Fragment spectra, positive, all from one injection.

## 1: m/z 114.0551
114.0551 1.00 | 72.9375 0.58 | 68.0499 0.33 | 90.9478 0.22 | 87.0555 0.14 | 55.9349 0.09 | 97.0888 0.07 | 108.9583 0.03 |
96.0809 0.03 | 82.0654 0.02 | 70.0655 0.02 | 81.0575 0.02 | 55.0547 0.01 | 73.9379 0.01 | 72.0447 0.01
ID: Best ion formula, uncertain: C5H8NO2+. Retention time: 0.4 min.

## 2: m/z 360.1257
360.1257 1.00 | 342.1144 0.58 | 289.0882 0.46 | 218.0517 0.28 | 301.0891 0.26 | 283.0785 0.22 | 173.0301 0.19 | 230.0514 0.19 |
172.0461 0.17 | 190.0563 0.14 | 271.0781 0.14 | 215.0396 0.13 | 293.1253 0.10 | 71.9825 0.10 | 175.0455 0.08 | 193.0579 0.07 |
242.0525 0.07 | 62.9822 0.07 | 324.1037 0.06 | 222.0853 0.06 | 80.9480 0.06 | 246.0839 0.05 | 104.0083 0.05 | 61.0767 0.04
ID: Mass differences fit H2O to 342.1144, 2 H2O to 324.1037. Small ions: 61.0767 C2H9N2+. Retention time: 0.3 min.

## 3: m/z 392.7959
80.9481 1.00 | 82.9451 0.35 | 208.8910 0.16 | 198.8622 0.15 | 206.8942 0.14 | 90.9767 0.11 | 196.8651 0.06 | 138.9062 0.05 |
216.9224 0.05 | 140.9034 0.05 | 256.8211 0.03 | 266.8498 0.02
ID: Reads as inorganic or metal-containing ion. Retention time: 0.3 min.

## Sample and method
Species: Pseudomonas psychrophila
MS platform: Q Exactive
Preparation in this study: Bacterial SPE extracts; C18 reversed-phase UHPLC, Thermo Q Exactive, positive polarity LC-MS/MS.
Sample metadata: method: C18 RP, positive, Q Exactive
Project: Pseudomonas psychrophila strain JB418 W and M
